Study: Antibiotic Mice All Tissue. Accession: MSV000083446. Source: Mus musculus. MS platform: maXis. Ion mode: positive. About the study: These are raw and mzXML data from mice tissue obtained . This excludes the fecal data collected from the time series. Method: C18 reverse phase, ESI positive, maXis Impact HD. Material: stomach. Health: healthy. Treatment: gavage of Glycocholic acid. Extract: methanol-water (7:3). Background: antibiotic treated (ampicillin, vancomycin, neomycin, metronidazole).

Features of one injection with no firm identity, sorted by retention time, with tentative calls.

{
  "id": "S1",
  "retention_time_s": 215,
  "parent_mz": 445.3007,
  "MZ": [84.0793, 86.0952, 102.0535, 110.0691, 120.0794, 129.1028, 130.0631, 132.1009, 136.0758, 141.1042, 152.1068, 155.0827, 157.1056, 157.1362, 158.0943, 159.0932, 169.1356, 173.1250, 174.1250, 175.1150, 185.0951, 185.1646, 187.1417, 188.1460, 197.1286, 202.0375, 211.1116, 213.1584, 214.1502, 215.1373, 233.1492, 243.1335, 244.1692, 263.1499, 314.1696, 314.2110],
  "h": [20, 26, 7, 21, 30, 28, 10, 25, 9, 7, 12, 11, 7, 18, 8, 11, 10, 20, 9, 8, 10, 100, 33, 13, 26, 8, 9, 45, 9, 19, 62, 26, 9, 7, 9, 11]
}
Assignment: Ion formula probably C21H41N4O6+.
Peak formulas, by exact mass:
- 129.1028 C6H13N2O+
- 132.1009 C6H14NO2+
- 136.0758 C8H10NO+
- 152.1068 C9H14NO+
- 185.0951 C13H13O+
- 185.1646 C10H21N2O+
- 197.1286 C10H17N2O2+
- 211.1116 C15H15O+
- 213.1584 C11H21N2O2+
- 215.1373 C10H19N2O3+
- 233.1492 C10H21N2O4+
- 243.1335 C11H19N2O4+
- 244.1692 C16H22NO+
- 314.1696 C14H24N3O5+
- 314.2110 C20H28NO2+

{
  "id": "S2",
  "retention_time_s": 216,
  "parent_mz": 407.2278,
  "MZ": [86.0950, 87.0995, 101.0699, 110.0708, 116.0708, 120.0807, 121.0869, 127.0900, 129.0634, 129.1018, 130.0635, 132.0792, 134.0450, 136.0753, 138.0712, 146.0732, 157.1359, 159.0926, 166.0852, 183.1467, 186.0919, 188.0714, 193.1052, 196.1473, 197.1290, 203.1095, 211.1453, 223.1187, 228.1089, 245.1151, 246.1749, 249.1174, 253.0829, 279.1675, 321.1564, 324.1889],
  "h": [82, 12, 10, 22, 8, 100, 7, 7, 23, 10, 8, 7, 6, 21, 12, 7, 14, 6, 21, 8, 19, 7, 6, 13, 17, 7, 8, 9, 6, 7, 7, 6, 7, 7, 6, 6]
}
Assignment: Ion C20H31N4O5+, likely [M+H]+ of C20H30N4O5; structure open.
Peak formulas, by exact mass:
- 101.0699 C4H9N2O+
- 110.0708 C5H8N3+
- 116.0708 C5H10NO2+
- 120.0807 C8H10N+
- 129.1018 C6H13N2O+
- 134.0450 C4H8NO4+
- 136.0753 C8H10NO+
- 166.0852 C9H12NO2+
- 186.0919 C12H12NO+
- 197.1290 C10H17N2O2+
- 223.1187 C10H15N4O2+
- 249.1174 C8H17N4O5+
Possible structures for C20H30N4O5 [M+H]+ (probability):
- Leu-Gln-Phe, CC(C)CC(N)C(=O)NC(CCC(N)=O)C(=O)NC(Cc1ccccc1)C(=O)O 8%
- Gln-Leu-Phe, CC(C)CC(NC(=O)C(N)CCC(N)=O)C(=O)NC(Cc1ccccc1)C(=O)O 5%
- Gln-Ile-Phe, CCC(C)C(NC(=O)C(N)CCC(N)=O)C(=O)NC(Cc1ccccc1)C(=O)O 5%
- not listed 82%

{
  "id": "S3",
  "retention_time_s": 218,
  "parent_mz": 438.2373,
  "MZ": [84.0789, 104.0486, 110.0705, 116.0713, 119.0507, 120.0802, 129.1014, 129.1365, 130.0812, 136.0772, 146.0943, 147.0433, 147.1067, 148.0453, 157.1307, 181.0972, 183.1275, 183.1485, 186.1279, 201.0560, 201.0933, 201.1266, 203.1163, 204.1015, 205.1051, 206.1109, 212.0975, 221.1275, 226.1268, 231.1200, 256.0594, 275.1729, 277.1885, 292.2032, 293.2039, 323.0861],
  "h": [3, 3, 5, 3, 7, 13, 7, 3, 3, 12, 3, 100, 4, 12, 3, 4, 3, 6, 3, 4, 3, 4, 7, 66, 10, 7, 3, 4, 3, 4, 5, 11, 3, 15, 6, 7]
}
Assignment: [M+H]+ of C25H31N3O4; best candidate, uncertain: Dicoumaroyl Spermidine, O=C(C=Cc1ccc(O)cc1)NCCCCNCCCNC(=O)C=Cc1ccc(O)cc1.
Peak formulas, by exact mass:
- 110.0705 C5H8N3+
- 120.0802 C8H10N+
- 129.1014 C6H13N2O+
- 147.0433 C9H7O2+
- 181.0972 C9H13N2O2+
- 183.1485 C10H19N2O+
- 203.1163 C12H15N2O+
- 204.1015 C12H14NO2+
- 221.1275 C12H17N2O2+
- 256.0594 C14H10NO4+
- 292.2032 C18H28O3+•
Possible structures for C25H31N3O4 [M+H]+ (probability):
- Dicoumaroyl Spermidine, O=C(C=Cc1ccc(O)cc1)NCCCCNCCCNC(=O)C=Cc1ccc(O)cc1 56%
- O=C1CC(c2ccc(O)cc2)NCCCN(C(=O)C=Cc2ccc(O)cc2)CCCCN1 14%
- not listed 30%

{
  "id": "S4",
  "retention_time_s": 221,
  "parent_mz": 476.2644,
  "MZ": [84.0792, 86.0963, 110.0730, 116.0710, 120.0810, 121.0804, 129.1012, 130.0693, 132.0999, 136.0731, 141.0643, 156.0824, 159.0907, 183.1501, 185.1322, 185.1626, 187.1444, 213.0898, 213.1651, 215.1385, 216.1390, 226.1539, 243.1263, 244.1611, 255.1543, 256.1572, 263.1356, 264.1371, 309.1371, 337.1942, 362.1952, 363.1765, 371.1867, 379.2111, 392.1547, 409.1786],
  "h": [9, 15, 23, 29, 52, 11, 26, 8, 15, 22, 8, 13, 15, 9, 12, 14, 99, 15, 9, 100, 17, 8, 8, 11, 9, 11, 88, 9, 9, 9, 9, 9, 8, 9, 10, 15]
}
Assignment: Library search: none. No formula scored well. Fragments with one fitting formula: 159.0907 C10H11N2+, 120.0810 C8H10N+, 116.0710 C5H10NO2+, 86.0963 C5H12N+. Commonly read as 120.0810 (phenylalanine immonium), though other structures fit.

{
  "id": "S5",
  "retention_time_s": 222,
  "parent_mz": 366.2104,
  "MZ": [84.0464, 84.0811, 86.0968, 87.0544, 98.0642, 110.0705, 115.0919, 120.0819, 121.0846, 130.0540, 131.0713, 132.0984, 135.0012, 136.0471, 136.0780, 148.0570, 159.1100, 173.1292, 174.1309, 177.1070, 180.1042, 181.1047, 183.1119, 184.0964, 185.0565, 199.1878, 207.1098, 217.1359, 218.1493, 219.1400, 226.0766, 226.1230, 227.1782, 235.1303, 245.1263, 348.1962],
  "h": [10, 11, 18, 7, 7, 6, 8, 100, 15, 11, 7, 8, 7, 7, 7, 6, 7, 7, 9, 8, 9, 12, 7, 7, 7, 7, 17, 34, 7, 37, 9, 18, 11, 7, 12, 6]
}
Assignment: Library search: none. No formula scored well. Fragments with one fitting formula: 110.0705 C5H8N3+, 87.0544 C3H7N2O+, 86.0968 C5H12N+, 84.0811 C5H10N+. Commonly read as 86.0968 (leucine or isoleucine immonium), though other structures fit.

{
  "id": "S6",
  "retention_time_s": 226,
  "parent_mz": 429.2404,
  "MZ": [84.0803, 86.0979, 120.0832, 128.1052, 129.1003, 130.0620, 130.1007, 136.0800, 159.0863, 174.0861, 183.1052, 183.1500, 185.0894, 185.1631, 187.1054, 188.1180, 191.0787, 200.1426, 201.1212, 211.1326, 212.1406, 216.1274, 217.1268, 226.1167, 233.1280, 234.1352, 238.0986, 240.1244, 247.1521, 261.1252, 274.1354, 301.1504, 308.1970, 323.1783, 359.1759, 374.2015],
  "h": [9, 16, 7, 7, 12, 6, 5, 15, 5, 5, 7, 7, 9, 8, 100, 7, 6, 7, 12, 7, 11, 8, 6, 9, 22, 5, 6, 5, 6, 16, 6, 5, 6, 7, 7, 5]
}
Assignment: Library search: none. No formula scored well. Fragments with one fitting formula: 174.0861 C6H12N3O3+, 84.0803 C5H10N+.

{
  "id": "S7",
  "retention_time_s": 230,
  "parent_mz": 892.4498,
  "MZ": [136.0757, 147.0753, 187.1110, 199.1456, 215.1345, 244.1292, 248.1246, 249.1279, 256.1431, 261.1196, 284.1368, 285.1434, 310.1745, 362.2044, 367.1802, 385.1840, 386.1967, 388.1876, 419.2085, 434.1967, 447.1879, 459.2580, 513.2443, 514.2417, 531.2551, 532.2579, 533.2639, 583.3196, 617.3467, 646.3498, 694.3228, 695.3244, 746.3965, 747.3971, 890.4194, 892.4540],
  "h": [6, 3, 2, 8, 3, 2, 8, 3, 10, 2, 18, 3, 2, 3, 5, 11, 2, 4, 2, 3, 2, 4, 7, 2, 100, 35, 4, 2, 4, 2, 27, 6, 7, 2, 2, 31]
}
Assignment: Likely CC(C)C(N)C(=O)NC(C(=O)NC(Cc1ccc(O)cc1)C(=O)N1CCCC1C(=O)NC(Cc1c[nH]c2ccccc12)C(=O)NC(C(=O)NC(CCC(N)=O)C(=O)O)C(C)O)C(C)C or a close isomer (C44H61N9O11, [M+H]+). Class: Polypeptides.
Peak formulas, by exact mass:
- 136.0757 C8H10NO+
- 256.1431 C15H18N3O+
- 284.1368 C12H14N9+
- 746.3965 C38H52N9O7+
- 892.4540 C44H62N9O11+ (precursor)
Possible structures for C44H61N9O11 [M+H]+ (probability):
- CC(C)C(N)C(=O)NC(C(=O)NC(Cc1ccc(O)cc1)C(=O)N1CCCC1C(=O)NC(Cc1c[nH]c2ccccc12)C(=O)NC(C(=O)NC(CCC(N)=O)C(=O)O)C(C)O)C(C)C 75%
- not listed 25%

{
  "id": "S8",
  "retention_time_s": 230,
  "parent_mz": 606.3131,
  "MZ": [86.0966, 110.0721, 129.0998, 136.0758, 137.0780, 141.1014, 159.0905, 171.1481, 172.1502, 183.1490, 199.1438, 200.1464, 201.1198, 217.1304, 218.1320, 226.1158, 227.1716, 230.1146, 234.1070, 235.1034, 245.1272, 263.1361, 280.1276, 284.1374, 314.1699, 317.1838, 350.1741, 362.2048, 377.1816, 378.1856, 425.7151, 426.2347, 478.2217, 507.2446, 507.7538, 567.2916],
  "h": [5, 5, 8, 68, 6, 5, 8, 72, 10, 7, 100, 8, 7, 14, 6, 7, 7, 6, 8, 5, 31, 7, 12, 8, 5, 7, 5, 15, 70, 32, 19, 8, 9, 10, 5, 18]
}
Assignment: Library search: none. No formula scored well. Fragments with one fitting formula: 159.0905 C10H11N2+, 136.0758 C8H10NO+. Commonly read as 136.0758 (tyrosine immonium), though other structures fit.

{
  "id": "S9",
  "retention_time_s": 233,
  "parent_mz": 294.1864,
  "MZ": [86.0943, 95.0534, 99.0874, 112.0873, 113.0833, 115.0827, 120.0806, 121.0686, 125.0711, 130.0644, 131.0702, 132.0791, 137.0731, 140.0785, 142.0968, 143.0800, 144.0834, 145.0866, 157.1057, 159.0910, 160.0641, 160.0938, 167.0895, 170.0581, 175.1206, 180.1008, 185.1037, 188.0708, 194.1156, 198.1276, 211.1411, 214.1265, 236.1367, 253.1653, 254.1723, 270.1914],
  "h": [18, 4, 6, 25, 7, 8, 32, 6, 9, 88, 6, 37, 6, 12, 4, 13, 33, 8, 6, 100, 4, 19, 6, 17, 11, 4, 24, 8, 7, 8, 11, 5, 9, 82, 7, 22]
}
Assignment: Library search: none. No formula scored well. Fragments with one fitting formula: 130.0644 C9H8N+, 120.0806 C8H10N+. Commonly read as 130.0644 (indole methylene), 120.0806 (phenylalanine immonium), though other structures fit.

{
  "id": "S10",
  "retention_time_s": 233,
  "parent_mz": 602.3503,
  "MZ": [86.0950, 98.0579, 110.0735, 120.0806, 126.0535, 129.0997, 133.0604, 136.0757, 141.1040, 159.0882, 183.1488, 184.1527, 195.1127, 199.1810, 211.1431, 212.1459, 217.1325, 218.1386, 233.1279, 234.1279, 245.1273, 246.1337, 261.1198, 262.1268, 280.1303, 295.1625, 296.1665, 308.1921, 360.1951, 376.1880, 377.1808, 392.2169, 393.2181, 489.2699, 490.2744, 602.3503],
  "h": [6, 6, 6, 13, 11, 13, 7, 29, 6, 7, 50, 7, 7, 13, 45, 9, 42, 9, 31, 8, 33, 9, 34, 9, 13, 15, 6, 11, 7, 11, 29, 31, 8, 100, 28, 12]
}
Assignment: Ion formula probably C31H48N5O7+.
Peak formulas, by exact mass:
- 120.0806 C8H10N+
- 126.0535 C4H6N4O+•
- 133.0604 C4H9N2O3+
- 136.0757 C8H10NO+
- 183.1488 C10H19N2O+
- 195.1127 C10H15N2O2+
- 199.1810 C11H23N2O+
- 211.1431 C11H19N2O2+
- 217.1325 C13H17N2O+
- 233.1279 C13H17N2O2+
- 234.1279 C17H16N+
- 245.1273 C14H17N2O2+
- 308.1921 C11H26N5O5+
- 376.1880 C21H28O6+•
- 377.1808 C18H25N4O5+
- 392.2169 C20H30N3O5+
- 489.2699 C25H37N4O6+
- 602.3503 C31H48N5O7+ (precursor)

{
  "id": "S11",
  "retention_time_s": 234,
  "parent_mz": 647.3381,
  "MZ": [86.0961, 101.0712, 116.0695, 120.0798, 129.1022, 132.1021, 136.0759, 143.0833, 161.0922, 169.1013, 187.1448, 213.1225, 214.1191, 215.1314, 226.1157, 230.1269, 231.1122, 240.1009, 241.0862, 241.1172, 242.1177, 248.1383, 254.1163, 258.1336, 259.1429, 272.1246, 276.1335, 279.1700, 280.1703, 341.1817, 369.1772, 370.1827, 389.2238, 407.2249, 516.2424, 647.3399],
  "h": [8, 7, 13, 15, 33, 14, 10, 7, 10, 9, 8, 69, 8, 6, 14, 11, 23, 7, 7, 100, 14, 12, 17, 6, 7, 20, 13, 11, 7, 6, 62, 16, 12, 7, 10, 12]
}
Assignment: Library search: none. No formula scored well. Fragments with one fitting formula: 169.1013 C13H13+, 136.0759 C8H10NO+, 132.1021 C6H14NO2+, 129.1022 C6H13N2O+, 120.0798 C8H10N+, 116.0695 C5H10NO2+, 101.0712 C4H9N2O+, 86.0961 C5H12N+.

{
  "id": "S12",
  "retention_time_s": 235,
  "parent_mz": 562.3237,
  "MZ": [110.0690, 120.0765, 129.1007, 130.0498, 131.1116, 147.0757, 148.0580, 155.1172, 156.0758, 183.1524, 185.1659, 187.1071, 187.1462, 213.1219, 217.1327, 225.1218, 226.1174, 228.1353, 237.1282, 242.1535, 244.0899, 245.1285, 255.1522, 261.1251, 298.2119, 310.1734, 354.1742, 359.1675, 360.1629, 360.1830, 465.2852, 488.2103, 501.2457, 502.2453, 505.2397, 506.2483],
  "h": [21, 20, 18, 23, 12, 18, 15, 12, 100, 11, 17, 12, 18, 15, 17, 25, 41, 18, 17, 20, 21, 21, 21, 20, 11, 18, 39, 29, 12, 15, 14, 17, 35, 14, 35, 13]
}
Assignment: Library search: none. No formula scored well. Fragments with one fitting formula: 156.0758 C6H10N3O2+, 147.0757 C5H11N2O3+, 130.0498 C5H8NO3+.

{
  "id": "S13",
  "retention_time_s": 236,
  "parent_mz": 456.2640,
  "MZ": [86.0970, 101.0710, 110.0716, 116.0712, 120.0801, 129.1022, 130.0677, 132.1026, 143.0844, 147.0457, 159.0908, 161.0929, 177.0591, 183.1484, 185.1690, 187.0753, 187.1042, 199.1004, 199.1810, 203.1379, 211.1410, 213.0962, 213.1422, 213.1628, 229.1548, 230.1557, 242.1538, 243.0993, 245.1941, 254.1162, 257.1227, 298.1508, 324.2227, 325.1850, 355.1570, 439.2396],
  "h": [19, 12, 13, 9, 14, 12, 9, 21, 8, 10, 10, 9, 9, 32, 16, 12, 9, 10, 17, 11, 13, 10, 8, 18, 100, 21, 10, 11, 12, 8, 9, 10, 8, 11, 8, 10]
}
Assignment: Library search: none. No formula scored well. Fragments with one fitting formula: 159.0908 C10H11N2+, 143.0844 C11H11+, 129.1022 C6H13N2O+, 120.0801 C8H10N+, 116.0712 C5H10NO2+, 101.0710 C4H9N2O+, 86.0970 C5H12N+. Commonly read as 86.0970 (leucine or isoleucine immonium), though other structures fit.

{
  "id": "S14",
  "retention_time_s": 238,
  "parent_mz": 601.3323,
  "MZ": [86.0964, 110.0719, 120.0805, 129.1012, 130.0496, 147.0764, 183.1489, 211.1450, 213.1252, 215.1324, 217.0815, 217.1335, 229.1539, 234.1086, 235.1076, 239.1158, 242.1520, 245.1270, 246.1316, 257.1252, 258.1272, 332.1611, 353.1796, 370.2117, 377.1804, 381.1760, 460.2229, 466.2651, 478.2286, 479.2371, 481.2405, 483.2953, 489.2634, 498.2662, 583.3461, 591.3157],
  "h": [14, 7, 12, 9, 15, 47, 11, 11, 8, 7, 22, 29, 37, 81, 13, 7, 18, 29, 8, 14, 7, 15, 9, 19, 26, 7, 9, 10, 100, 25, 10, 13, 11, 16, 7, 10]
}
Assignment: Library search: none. Formula candidates: C29H49N2O11+ 0.11. Fragments with one fitting formula: 130.0496 C5H8NO3+, 120.0805 C8H10N+, 86.0964 C5H12N+.

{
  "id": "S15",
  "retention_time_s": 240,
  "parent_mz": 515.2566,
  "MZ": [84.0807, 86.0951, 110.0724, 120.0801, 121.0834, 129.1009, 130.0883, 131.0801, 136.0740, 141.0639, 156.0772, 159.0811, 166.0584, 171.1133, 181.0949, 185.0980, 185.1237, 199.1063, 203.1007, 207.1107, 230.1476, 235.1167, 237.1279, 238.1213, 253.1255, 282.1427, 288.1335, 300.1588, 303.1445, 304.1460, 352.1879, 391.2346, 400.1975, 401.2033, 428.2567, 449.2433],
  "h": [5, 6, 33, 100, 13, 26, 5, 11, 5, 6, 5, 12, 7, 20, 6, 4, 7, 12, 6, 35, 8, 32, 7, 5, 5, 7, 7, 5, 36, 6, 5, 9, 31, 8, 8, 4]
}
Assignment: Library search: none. No formula scored well. Fragments with one fitting formula: 120.0801 C8H10N+, 84.0807 C5H10N+. Commonly read as 120.0801 (phenylalanine immonium), though other structures fit.

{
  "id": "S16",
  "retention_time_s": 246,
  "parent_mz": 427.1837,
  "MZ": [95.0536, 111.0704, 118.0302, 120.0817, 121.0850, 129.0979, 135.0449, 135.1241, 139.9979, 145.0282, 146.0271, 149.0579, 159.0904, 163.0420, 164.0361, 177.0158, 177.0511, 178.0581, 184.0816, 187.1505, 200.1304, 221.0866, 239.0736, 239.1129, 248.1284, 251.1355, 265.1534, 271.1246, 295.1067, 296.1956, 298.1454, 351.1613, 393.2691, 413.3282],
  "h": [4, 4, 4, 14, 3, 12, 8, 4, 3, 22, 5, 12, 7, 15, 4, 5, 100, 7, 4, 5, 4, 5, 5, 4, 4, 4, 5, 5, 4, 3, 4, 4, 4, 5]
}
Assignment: Ion C23H27N2O6+, likely [M+H]+ of C23H26N2O6; structure open. This scan alone may not settle the call.
Peak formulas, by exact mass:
- 145.0282 C9H5O2+
- 159.0904 C10H11N2+
- 177.0511 C5H9N2O5+
- 248.1284 C14H18NO3+
- 265.1534 C14H21N2O3+
- 295.1067 C17H15N2O3+
